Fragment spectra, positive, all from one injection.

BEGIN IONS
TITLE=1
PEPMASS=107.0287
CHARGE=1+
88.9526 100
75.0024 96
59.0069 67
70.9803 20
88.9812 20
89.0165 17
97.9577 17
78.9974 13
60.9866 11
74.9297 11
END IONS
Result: Losses from the precursor: C2H4 to 78.9974, CH4O to 75.0024, C2H6O to 60.9866. RT 1364 s.

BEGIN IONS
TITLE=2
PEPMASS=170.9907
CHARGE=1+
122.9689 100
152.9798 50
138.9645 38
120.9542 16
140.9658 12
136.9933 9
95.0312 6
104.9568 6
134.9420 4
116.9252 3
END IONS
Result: Reads as inorganic or metal-containing ion. RT 1380 s.

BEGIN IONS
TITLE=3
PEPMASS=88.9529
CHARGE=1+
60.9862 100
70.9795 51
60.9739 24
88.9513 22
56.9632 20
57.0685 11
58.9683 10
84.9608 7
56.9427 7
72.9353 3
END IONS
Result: Reads as inorganic or metal-containing ion. RT 1392 s.

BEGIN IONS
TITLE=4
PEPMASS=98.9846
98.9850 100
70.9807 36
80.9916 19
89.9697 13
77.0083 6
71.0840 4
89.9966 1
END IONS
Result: Reads as inorganic or metal-containing ion. RT 1371 s.

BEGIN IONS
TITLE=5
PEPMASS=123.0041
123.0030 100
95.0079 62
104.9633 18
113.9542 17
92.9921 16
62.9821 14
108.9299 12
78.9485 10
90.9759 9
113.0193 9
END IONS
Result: Losses from the precursor: CO to 95.0079, C2H4O2 to 62.9821. RT 1394 s.

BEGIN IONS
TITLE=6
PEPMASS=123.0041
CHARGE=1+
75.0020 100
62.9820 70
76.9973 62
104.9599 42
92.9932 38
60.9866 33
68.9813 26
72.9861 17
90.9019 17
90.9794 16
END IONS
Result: Losses from the precursor: CH2O to 92.9932, CH2O2 to 76.9973, C2H4O2 to 62.9820. RT 1329 s.

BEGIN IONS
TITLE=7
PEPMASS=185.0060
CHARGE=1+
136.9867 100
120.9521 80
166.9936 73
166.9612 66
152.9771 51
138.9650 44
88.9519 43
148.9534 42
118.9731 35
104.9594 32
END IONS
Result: Reads as inorganic or metal-containing ion. RT 1347 s.

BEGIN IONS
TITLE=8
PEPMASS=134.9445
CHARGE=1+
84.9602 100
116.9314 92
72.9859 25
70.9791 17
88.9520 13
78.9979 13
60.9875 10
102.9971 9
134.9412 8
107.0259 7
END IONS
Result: Reads as inorganic or metal-containing ion. RT 1386 s.

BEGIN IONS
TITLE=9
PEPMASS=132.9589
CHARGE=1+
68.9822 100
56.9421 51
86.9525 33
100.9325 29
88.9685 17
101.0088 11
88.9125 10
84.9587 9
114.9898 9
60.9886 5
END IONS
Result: Reads as inorganic or metal-containing ion. RT 1354 s.

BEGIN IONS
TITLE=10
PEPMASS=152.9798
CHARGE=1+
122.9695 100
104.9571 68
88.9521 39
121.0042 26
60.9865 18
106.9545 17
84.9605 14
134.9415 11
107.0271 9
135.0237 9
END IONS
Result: Reads as inorganic or metal-containing ion. RT 1369 s.

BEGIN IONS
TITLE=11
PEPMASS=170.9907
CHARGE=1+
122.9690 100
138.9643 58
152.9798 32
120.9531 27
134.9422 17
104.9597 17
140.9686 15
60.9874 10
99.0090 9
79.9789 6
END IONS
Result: Reads as inorganic or metal-containing ion. RT 1350 s.

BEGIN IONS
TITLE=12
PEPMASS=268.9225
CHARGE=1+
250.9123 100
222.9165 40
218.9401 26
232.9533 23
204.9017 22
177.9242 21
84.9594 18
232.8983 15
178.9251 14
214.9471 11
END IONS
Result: Losses from the precursor: H2O to 250.9123, CH2O2 to 222.9165. Formula candidates: C7H7BrClO4+ (score 0.09, explains 30%). RT 1335 s.

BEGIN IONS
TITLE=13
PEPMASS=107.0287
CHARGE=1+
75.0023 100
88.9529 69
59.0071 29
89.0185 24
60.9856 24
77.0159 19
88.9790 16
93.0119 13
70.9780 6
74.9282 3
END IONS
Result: Losses from the precursor: H2O to 89.0185, CH4O to 75.0023, C2H6O to 60.9856. RT 1334 s.

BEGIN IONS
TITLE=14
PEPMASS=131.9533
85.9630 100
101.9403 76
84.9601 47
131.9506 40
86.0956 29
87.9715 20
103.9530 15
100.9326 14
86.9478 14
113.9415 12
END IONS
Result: Reads as inorganic or metal-containing ion. RT 1373 s.

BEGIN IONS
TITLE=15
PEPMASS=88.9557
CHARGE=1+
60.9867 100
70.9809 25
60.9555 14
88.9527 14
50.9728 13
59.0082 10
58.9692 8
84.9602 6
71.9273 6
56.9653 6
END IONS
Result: Reads as inorganic or metal-containing ion. RT 1352 s.

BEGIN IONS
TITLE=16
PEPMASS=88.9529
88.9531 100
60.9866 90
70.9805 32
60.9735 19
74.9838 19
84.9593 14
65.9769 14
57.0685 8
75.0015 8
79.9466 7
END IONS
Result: Reads as inorganic or metal-containing ion. RT 1329 s.

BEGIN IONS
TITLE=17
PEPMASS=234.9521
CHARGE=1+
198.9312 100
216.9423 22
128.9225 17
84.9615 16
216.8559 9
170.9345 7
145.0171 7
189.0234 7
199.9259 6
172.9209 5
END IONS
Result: Losses from the precursor: H2O to 216.9423, 2 H2O to 198.9312. RT 1390 s.

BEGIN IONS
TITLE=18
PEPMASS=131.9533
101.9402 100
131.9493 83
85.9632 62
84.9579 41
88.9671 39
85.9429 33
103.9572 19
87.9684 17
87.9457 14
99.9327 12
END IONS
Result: Reads as inorganic or metal-containing ion. RT 1342 s.

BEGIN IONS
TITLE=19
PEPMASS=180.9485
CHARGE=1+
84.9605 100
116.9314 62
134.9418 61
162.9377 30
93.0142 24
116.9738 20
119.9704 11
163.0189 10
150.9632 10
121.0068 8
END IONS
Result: Reads as inorganic or metal-containing ion. RT 1386 s.

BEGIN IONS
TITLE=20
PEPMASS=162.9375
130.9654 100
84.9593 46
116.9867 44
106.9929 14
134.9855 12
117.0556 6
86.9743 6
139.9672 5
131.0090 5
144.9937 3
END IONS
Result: Reads as inorganic or metal-containing ion. RT 1378 s.

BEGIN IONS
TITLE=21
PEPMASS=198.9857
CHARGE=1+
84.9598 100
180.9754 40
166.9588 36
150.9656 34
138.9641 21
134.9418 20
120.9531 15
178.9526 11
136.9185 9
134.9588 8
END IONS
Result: Reads as inorganic or metal-containing ion. RT 1381 s.

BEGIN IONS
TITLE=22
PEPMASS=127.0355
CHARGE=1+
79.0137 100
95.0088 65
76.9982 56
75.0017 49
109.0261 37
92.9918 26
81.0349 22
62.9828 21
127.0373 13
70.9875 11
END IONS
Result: Likely magnesium adduct ion: MgC3H7N2O2+. RT 1367 s.

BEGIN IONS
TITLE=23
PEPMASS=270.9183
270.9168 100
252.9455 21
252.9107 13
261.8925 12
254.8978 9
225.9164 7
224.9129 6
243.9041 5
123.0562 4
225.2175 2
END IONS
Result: Reads as inorganic or metal-containing ion. A better scan would help confirm this. RT 1376 s.

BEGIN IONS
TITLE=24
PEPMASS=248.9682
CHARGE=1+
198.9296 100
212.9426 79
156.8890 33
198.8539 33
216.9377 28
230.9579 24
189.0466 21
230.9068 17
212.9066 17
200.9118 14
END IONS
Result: Reads as inorganic or metal-containing ion. RT 1346 s.

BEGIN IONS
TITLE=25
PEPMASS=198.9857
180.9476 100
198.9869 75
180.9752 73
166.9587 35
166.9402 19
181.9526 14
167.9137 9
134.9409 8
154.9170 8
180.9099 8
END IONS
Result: Reads as inorganic or metal-containing ion. RT 1351 s.

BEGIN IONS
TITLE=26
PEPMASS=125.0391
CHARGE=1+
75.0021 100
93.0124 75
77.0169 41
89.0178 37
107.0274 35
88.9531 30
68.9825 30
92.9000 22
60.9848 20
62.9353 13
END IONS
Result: Likely aluminium adduct ion: AlC2H10O4+. RT 1347 s.

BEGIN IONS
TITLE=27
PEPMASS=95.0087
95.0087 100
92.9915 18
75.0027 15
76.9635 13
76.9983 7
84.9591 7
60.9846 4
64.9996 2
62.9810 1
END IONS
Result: Losses from the precursor: H2O to 76.9983, HF to 75.0027. RT 1337 s.

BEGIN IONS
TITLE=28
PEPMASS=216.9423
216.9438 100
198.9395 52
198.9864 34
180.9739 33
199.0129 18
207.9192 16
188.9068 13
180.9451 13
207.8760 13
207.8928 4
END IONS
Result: Reads as inorganic or metal-containing ion. A better scan would help confirm this. RT 1336 s.

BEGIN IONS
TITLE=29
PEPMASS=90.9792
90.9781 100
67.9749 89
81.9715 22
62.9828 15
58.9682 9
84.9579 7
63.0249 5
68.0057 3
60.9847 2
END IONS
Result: Reads as inorganic or metal-containing ion. RT 1346 s.

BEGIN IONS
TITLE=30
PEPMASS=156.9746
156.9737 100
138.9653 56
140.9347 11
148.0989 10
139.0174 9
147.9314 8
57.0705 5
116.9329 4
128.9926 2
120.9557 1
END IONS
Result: Reads as inorganic or metal-containing ion. A better scan would help confirm this. RT 1330 s.

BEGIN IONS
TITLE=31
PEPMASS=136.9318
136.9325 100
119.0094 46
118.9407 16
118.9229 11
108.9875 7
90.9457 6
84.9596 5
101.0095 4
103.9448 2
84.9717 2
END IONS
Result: Reads as inorganic or metal-containing ion. RT 1393 s.

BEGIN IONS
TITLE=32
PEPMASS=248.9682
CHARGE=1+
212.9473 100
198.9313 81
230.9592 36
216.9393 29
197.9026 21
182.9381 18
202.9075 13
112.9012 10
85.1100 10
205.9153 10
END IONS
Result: Reads as inorganic or metal-containing ion. RT 1377 s.

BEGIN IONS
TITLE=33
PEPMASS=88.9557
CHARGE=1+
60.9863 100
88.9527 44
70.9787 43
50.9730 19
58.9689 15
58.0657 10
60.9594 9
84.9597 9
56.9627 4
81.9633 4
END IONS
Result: Reads as inorganic or metal-containing ion. RT 1391 s.

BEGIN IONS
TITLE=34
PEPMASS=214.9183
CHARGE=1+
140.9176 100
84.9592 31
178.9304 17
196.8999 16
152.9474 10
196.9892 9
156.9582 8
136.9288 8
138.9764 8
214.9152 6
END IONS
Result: Reads as inorganic or metal-containing ion. RT 1385 s.

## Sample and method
MS platform: 6545 Q-TOF LC/MS
Preparation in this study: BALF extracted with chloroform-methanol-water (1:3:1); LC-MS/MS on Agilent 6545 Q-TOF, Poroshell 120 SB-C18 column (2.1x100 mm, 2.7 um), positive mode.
Study design: Bronchoalveolar lavage fluid from mice with or without induced acute respiratory distress syndrome (ARDS) was profiled by untargeted metabolomics. ARDS mice were treated with engineered extracellular vesicles carrying IL10 or IL4, compared with LPS-only and sham groups and healthy controls.
Run type: pooled QC
Title: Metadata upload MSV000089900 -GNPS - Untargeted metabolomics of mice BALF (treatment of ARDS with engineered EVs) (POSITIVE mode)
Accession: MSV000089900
